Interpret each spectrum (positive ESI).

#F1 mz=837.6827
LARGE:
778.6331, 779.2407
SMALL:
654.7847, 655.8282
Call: The ion is C47H95N2NaO6P+. A better scan would help confirm this. Much of the strong signal is not assigned to this ion. Retention time: 1450 s.

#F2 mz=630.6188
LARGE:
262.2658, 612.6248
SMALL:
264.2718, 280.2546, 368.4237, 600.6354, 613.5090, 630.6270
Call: Best ion formula, uncertain: C42H80NO2+. A better scan would help confirm this. Much of the strong signal is not assigned to this ion. Retention time: 1478 s.

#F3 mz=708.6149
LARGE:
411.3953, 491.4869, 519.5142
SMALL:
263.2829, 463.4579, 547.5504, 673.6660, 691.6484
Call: The ion is C43H82NO6+. A better scan would help confirm this. Retention time: 1477 s.

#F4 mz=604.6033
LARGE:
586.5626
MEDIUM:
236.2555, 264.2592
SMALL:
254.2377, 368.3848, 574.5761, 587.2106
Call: The ion is C40H78NO2+. A better scan would help confirm this. Retention time: 1478 s.

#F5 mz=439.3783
LARGE:
95.0854 [C7H11+], 183.1748 [C12H23O+], 439.3792 [C27H51O4+ (precursor)]
MEDIUM:
109.1013 [C8H13+]
SMALL:
97.1011 [C7H13+], 123.1170 [C9H15+], 155.1437, 165.1641 [C12H21+], 383.1412
Call: Best ion formula, uncertain: C27H51O4+. Likely class: Glycerolipids. Retention time: 1462 s.

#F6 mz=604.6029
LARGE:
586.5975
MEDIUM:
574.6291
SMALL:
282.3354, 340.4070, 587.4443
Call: Best ion formula, uncertain: C40H78NO2+. Retention time: 1468 s.

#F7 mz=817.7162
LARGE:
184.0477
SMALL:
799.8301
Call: The ion is C47H98N2O6P+. A better scan would help confirm this. Retention time: 1470 s.

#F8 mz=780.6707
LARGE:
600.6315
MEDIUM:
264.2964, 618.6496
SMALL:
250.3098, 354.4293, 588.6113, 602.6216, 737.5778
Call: The ion is C47H90NO7+. A better scan would help confirm this. Retention time: 1439 s.

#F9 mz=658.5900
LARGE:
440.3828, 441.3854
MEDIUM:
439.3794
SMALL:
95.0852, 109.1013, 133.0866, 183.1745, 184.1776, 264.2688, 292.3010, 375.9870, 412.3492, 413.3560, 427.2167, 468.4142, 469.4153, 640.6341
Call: By mass alone: 109.1013 C8H13+, 95.0852 C7H11+. Retention time: 1463 s.

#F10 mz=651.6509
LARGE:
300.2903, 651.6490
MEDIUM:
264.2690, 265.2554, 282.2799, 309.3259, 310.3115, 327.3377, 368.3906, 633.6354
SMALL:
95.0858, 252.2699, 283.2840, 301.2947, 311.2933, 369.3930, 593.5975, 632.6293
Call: Reads as inorganic or metal-containing ion. A better scan would help confirm this. Retention time: 1435 s.

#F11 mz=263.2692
LARGE:
132.1386 [C7H18NO+]
SMALL:
104.9923, 146.1543, 245.1539
Call: Best ion formula, uncertain: C14H35N2O2+. Retention time: 1447 s.

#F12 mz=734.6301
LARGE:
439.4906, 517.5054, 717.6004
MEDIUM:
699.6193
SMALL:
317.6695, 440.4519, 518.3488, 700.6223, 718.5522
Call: Best ion formula, uncertain: C45H84NO6+. A better scan would help confirm this. Retention time: 1486 s.

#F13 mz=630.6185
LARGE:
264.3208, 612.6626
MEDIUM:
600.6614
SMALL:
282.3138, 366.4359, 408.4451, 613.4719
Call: The ion is C42H80NO2+. A better scan would help confirm this. Much of the strong signal is not assigned to this ion. Retention time: 1465 s.

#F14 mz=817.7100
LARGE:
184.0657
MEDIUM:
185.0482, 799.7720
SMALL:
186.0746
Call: Best ion formula, uncertain: C47H96N2O6P+. What was isolated is the M+2 isotope of that ion. Retention time: 1461 s.

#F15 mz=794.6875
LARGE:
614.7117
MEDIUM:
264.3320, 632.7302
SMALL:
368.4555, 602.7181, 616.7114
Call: The ion is C48H92NO7+. A better scan would help confirm this. Much of the strong signal is not assigned to this ion. Retention time: 1465 s.

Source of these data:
Organism: Homo sapiens
MS platform: LTQ Velos ETD
This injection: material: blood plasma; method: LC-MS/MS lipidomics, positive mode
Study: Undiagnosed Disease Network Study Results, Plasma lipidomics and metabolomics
